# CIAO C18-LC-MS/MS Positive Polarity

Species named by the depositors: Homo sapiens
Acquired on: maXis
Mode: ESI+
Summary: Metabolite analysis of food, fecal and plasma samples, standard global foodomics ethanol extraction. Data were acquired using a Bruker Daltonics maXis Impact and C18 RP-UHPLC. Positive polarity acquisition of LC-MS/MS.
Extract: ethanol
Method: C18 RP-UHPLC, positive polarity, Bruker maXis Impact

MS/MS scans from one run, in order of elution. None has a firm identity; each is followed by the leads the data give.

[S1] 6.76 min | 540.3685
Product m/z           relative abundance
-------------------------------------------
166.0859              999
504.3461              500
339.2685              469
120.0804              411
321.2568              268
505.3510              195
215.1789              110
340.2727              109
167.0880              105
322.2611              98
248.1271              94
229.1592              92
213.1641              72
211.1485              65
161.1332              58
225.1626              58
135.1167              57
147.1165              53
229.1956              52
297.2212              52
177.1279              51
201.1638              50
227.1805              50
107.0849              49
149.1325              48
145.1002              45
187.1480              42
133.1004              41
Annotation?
Neutral losses: 2 H2O to 504.3461. Assigned ions: 504.3461 C33H46NO3+, 166.0859 C9H12NO2+. Likely Phe-DCA, CC(CCC(=O)NC(Cc1ccccc1)C(=O)O)C1CCC2C3CCC4CC(O)CCC4(C)C3CC(O)C12C (C33H49NO5, [M+H]+).
Possible structures for C33H49NO5 [M+H]+ (probability): 73% Phe-DCA, CC(CCC(=O)NC(Cc1ccccc1)C(=O)O)C1CCC2C3CCC4CC(O)CCC4(C)C3CC(O)C12C; 4% Phenylalanine conjugated chenodeoxycholic acid, CC(CCC(=O)NC(Cc1ccccc1)C(=O)O)C1CCC2C3C(O)CC4CC(O)CCC4(C)C3CCC12C; 23% something else

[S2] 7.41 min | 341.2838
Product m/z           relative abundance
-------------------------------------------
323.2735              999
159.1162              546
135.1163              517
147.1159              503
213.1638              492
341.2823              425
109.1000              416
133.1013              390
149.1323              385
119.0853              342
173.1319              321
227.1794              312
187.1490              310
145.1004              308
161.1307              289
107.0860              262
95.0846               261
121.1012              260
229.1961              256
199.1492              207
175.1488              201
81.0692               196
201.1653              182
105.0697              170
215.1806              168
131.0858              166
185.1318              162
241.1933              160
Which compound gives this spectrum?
Neutral losses: H2O to 323.2735. Likely formula C24H40O3 ([M+H-2H2O]+, ion C24H37O+). Likely class: Steroids and steroid derivatives.
Possible structures (probability): 6% CC(CCC=O)C1CCC2C3C(O)CC4CCCCC4(C)C3CC(O)C12C as [M+H-2H2O]+; 5% CC(CCC=O)C1CCC2C3CCC4CC(=O)CCC4(C)C3CCC12C as [M+H-H2O]+; 4% Lithocholic acid, CC(CCC(=O)O)C1CCC2C3CCC4CC(O)CCC4(C)C3CCC12C as [M+H-2H2O]+; 3% CC(CCC=O)C1CCC2C3CC(O)C4CC(O)CCC4(C)C3CCC12C as [M+H-2H2O]+; 82% something else

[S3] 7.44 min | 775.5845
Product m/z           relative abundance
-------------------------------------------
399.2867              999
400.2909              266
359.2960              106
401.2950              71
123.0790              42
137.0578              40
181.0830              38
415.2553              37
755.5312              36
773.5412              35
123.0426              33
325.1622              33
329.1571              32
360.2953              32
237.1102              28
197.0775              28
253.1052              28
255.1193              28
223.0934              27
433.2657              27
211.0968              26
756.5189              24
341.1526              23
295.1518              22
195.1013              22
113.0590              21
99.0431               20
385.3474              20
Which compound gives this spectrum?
Ion formula C48H80NaO6+; adduct and structure open. A better scan would help confirm this.

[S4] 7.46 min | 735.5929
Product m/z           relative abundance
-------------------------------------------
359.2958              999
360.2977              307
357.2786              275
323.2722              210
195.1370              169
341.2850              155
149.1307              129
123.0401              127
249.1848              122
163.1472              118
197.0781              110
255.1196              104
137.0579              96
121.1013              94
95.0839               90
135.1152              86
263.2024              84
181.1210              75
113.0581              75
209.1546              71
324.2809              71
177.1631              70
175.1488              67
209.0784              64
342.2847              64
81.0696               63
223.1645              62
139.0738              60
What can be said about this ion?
Best ion formula, uncertain: C48H79O5+. A better scan would help confirm this.

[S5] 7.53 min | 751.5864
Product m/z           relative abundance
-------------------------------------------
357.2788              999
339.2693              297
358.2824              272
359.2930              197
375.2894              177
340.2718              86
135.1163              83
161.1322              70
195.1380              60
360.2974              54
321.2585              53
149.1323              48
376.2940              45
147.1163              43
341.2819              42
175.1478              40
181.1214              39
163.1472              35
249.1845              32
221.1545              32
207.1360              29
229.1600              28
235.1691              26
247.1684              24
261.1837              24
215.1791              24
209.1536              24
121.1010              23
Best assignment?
Fragments: 359.2930 C24H39O2+, 357.2788 C24H37O2+. [M+H]+ of C48H78O6; a weak lead is CC(CCC(=O)O)C1CCC2C3CCC4CC(OC(=O)CCC(C)C5CCC6C7CCC8CC(O)CCC8(C)C7CC(O)C56C)CCC4(C)C3CCC12C or something close to it. Likely class: Steroids and steroid derivatives.
Possible structures for C48H78O6 [M+H]+ (probability): 12% CC(CCC(=O)O)C1CCC2C3CCC4CC(OC(=O)CCC(C)C5CCC6C7CC(O)C8CC(O)CCC8(C)C7CCC56C)CCC4(C)C3CCC12C; 9% CC(CCC(=O)OC1CCC2(C)C(CCC3C2CC(O)C2(C)C(C(C)CCC(=O)O)CCC32)C1)C1CCC2C3CCC4CC(O)CCC4(C)C3CCC12C; 8% CC(CCC(=O)O)C1CCC2C3CCC4CC(OC(=O)CCC(C)C5CCC6C7CCC8CC(O)CCC8(C)C7CC(O)C56C)CCC4(C)C3CCC12C; 6% CC(CCC(=O)OC1CCC2(C)C(C1)CC(O)C1C2CCC2(C)C(C(C)CCC(=O)O)CCC12)C1CCC2C3CCC4CC(O)CCC4(C)C3CCC12C (in silico); 5% CC(CCC(=O)O)C1CCC2C3CCC4CC(OC(=O)CCC(C)C5CCC6C7C(O)CC8CC(O)CCC8(C)C7CCC56C)CCC4(C)C3CCC12C; 60% something else

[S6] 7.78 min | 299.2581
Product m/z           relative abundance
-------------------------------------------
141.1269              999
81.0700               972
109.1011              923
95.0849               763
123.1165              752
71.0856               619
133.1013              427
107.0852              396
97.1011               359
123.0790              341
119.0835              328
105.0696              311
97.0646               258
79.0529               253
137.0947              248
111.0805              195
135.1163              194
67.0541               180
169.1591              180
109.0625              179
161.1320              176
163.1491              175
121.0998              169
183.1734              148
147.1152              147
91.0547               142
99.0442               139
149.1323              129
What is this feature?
Fragments: 141.1269 C9H17O+, 81.0700 C6H9+. Tentatively 10-Oxooctadecanoic acid, CCCCCCCCC(=O)CCCCCCCCC(=O)O (C18H34O3, [M+H]+). Likely class: Fatty Acyls.
Possible structures for C18H34O3 [M+H]+ (probability): 64% 10-Oxooctadecanoic acid, CCCCCCCCC(=O)CCCCCCCCC(=O)O; 36% something else

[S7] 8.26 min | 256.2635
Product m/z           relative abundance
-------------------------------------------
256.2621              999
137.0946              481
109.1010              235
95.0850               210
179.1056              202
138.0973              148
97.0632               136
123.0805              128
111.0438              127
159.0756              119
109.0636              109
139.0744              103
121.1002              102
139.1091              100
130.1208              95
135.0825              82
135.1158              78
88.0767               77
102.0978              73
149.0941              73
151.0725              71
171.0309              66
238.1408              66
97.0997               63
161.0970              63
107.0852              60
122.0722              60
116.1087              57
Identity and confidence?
Assigned ions: 135.1158 C10H15+, 109.1010 C8H13+, 107.0852 C8H11+, 95.0850 C7H11+. Best ion formula, uncertain: C16H34NO+. May be an in-source fragment.

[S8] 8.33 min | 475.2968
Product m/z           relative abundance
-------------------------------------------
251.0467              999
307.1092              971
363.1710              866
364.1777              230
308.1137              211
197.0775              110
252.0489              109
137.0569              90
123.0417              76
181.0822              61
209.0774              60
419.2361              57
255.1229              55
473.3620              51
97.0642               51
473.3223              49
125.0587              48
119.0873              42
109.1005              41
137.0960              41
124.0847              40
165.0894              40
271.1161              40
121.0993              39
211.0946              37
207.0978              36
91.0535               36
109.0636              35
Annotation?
Main product ions: 363.1710 C20H28O4P+, 307.1092 C16H20O4P+, 251.0467 C12H12O4P+, 137.0960 C9H13O+, 109.1005 C8H13+, 97.0642 C6H9O+. Likely formula C28H43O4P ([M+H]+, ion C28H44O4P+).
Possible structures for C28H43O4P [M+H]+ (probability): 44% bis(2,4-ditert-butylphenyl) hydrogen phosphate, CC(C)(C)c1ccc(OP(=O)(O)Oc2ccc(C(C)(C)C)cc2C(C)(C)C)c(C(C)(C)C)c1; 7% bis(2,6-ditert-butylphenyl) hydrogen phosphate, CC(C)(C)c1cccc(C(C)(C)C)c1OP(=O)(O)Oc1c(C(C)(C)C)cccc1C(C)(C)C; 4% bis(4-tert-butylphenyl) 2-ethylhexyl phosphate, CCCCC(CC)COP(=O)(Oc1ccc(C(C)(C)C)cc1)Oc1ccc(C(C)(C)C)cc1; 3% CC(C)(C)CC(C)(C)c1ccc(OP(=O)(O)Oc2ccc(C(C)(C)CC(C)(C)C)cc2)cc1; 42% something else

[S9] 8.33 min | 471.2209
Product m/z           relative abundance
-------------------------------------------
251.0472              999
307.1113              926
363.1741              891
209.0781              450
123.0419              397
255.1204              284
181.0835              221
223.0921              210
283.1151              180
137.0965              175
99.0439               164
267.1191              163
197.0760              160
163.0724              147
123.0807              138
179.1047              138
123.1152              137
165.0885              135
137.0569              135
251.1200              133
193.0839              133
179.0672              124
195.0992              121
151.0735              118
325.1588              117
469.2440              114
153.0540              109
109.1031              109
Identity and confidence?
By mass alone: 153.0540 C8H9O3+, 99.0439 C5H7O2+. No formula scored well. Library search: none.

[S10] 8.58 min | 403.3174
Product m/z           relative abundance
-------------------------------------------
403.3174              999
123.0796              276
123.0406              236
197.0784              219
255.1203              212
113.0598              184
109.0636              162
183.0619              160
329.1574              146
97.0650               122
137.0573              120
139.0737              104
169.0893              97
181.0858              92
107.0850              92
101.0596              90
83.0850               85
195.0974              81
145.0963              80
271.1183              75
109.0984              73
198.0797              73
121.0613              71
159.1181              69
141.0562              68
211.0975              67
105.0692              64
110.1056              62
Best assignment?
By mass alone: 113.0598 C6H9O2+, 107.0850 C8H11+, 97.0650 C6H9O+. No formula scored well. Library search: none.

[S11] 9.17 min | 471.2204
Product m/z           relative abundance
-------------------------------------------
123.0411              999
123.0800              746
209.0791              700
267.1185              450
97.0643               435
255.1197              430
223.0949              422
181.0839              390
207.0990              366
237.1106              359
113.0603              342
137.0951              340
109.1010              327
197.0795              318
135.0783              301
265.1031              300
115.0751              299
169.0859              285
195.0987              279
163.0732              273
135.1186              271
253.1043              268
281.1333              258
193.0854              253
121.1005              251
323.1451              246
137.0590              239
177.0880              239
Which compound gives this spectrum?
By mass alone: 115.0751 C6H11O2+, 109.1010 C8H13+, 97.0643 C6H9O+. No formula scored well. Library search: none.

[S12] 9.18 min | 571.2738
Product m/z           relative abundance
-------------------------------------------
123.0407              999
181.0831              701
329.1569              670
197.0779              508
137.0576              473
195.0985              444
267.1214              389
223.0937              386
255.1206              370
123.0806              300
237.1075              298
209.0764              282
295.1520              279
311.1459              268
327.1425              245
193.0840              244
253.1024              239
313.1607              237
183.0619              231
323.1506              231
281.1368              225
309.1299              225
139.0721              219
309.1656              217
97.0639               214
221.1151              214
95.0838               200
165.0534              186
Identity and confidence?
No formula scored well. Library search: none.

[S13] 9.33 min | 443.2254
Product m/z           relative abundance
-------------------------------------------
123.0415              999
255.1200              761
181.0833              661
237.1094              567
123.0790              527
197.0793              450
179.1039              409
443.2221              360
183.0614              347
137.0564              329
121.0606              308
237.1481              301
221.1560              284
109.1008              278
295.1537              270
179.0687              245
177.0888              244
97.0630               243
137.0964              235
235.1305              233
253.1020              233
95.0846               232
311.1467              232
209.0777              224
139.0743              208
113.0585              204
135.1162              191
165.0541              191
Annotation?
Assigned ions: 255.1200 C11H20NaO5+, 237.1094 C11H18NaO4+, 197.0793 C10H13O4+, 181.0833 C8H14NaO3+. Likely formula C20H36O9 ([M+Na]+, ion C20H36NaO9+).

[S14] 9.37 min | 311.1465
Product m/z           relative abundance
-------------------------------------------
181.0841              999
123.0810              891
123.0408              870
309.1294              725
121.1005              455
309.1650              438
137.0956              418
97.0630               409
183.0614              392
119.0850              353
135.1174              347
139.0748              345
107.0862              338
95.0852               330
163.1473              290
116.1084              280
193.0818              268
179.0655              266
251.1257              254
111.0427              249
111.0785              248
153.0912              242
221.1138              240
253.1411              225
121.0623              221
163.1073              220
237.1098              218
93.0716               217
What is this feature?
Neutral losses: C2H4O2 to 251.1257. Fragments: 183.0614 C7H12NaO4+, 137.0956 C9H13O+, 97.0630 C4H10NaO+. Best ion formula, uncertain: C14H24NaO6+.

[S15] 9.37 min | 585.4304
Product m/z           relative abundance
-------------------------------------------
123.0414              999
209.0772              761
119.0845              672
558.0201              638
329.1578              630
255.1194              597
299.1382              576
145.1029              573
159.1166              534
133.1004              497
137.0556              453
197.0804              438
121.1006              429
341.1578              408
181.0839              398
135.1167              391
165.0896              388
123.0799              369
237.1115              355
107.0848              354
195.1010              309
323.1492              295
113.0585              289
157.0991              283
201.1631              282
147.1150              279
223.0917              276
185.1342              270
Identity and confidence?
Peaks explained: 159.1166 C12H15+, 119.0845 C9H11+. Likely formula C40H56O3 ([M+H]+, ion C40H57O3+). Some main peaks are unassigned, so the spectrum may be mixed.

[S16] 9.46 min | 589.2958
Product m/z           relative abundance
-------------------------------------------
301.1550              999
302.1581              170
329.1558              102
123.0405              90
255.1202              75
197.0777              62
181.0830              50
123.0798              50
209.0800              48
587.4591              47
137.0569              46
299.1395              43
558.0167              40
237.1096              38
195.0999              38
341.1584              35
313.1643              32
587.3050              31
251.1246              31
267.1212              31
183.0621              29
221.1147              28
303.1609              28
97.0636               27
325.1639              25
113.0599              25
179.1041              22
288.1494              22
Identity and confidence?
No formula scored well. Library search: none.

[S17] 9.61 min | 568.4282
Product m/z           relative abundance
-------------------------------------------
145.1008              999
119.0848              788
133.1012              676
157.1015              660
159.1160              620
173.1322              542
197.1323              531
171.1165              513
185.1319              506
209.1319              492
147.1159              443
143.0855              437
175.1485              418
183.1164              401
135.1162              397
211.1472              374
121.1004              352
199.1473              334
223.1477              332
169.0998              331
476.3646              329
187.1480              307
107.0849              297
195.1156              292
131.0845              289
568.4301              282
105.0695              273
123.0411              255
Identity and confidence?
By mass alone: 145.1008 C11H13+, 133.1012 C10H13+, 119.0848 C9H11+. Candidate ion formulas, none certain: C36H59NO2P+ (score 0.12, explains 96%). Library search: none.

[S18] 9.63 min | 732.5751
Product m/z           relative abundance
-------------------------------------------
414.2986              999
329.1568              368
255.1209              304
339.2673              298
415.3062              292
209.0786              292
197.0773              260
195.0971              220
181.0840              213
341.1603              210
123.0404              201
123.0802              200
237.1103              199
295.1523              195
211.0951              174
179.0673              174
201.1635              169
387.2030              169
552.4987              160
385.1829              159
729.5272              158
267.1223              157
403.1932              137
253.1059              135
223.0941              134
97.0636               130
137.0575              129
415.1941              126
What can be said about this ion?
Best ion formula, uncertain: C44H78NO7+. A better scan would help confirm this.

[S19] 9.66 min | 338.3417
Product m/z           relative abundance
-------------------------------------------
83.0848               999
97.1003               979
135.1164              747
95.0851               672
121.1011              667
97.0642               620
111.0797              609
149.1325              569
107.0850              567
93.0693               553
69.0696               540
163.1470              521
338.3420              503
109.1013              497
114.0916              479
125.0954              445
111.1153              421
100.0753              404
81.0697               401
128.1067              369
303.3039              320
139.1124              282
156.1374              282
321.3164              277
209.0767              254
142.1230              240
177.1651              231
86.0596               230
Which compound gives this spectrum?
Neutral losses: H2O + NH3 to 303.3039. Peaks explained: 97.1003 C7H13+, 83.0848 C6H11+. Likely formula C22H43NO ([M+H]+, ion C22H44NO+).
